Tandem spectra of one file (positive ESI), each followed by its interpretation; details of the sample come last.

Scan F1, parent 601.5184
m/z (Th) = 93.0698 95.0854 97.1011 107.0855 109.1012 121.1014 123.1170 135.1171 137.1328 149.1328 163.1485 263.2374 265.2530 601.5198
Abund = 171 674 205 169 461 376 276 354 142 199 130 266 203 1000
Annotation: Tentative composition C39H69O4+. RT 27.5 min.
Annotated peaks: 601.5198 = C39H69O4+ (precursor); 265.2530 = C18H33O+; 263.2374 = C18H31O+; 163.1485 = C12H19+; 149.1328 = C11H17+; 137.1328 = C10H17+; 135.1171 = C10H15+; 123.1170 = C9H15+; 121.1014 = C9H13+; 109.1012 = C8H13+; 107.0855 = C8H11+; 97.1011 = C7H13+; 95.0854 = C7H11+; 93.0698 = C7H9+

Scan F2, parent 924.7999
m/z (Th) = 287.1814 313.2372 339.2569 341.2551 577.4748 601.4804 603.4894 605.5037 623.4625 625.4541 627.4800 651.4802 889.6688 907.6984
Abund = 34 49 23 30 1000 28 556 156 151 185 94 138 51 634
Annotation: Composition C59H106NO6+; not identified further. This scan alone may not settle the call. RT 27.6 min.

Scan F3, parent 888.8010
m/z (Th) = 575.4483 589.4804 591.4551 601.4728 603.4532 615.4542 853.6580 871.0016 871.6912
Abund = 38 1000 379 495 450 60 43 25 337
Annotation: Tentative composition C56H106NO6+. This scan alone may not settle the call. RT 27.7 min.

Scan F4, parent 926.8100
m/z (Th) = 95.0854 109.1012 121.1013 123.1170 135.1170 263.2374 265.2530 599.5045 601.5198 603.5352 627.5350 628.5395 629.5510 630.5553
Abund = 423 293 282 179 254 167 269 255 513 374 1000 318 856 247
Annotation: Tentative composition C59H106NO6+. RT 27.6 min.

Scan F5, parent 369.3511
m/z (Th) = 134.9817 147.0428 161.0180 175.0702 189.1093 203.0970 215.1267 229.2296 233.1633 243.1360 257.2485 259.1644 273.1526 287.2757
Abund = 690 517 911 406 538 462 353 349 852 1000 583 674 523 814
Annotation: Composition C27H45+; not identified further. This scan alone may not settle the call. Some main peaks are unassigned, so the spectrum may be mixed. RT 27.5 min.

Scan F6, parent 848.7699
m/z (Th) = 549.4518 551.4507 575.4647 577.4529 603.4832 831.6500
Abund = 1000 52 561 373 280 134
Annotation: Tentative composition C53H102NO6+. This scan alone may not settle the call. Some main peaks are unassigned, so the spectrum may be mixed. RT 27.5 min.

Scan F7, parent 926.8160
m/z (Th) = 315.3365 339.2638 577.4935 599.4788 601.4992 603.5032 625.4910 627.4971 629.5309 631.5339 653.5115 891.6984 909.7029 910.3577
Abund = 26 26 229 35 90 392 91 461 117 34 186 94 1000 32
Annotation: Tentative composition C59H108NO6+. Some main peaks are unassigned, so the spectrum may be mixed. RT 27.7 min.

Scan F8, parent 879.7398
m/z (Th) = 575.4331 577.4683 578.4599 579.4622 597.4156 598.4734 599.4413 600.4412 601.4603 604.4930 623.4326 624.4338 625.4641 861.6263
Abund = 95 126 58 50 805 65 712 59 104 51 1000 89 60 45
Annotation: Composition C55H100NaO6+; not identified further. This scan alone may not settle the call. RT 27.6 min.

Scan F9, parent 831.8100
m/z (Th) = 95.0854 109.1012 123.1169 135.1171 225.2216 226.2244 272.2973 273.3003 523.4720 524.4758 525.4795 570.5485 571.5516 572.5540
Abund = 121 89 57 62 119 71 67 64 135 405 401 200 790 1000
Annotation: Fragments with one fitting formula: 135.1171 C10H15+, 123.1169 C9H15+, 109.1012 C8H13+, 95.0854 C7H11+. RT 27.5 min.

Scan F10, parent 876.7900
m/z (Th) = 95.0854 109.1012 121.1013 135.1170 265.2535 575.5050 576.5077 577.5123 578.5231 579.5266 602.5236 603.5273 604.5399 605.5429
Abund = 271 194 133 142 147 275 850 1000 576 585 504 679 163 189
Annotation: Tentative composition C55H104NO6+. The selected precursor is its M+2 isotope peak. RT 27.5 min.

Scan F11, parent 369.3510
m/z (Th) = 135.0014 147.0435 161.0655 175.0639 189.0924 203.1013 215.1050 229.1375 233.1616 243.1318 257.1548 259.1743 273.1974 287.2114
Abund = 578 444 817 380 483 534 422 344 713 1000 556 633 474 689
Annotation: Composition C27H45+; not identified further. This scan alone may not settle the call. Some main peaks are unassigned, so the spectrum may be mixed. RT 27.7 min.

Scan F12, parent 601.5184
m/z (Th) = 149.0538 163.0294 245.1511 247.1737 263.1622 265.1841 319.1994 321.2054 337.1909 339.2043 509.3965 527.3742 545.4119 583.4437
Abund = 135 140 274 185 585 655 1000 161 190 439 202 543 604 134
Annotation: Tentative composition C39H69O4+. This scan alone may not settle the call. Some main peaks are unassigned, so the spectrum may be mixed. RT 27.5 min.

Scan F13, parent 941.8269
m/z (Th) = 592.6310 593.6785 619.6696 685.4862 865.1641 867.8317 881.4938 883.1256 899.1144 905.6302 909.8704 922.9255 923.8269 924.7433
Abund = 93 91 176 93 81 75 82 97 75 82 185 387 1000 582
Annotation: Tentative composition C59H109N2O6+. Another ion of the same compound would help confirm this. RT 27.7 min.

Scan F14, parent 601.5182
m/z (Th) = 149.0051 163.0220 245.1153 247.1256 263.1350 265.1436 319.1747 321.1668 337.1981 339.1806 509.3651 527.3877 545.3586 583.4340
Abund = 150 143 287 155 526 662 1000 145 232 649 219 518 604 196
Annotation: Tentative composition C39H69O4+. This scan alone may not settle the call. Some main peaks are unassigned, so the spectrum may be mixed. RT 27.7 min.

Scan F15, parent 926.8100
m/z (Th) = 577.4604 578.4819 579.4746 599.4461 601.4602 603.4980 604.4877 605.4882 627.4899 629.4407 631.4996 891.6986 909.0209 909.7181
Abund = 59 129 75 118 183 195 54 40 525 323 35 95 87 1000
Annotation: Tentative composition C59H106NO6+. The selected precursor is its M+2 isotope peak. RT 27.6 min.

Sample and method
Source: Homo sapiens
Acquired on: LTQ Velos ETD
Clinical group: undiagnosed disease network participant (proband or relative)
Material: blood plasma
Method: LC-MS/MS lipidomics positive mode
Project: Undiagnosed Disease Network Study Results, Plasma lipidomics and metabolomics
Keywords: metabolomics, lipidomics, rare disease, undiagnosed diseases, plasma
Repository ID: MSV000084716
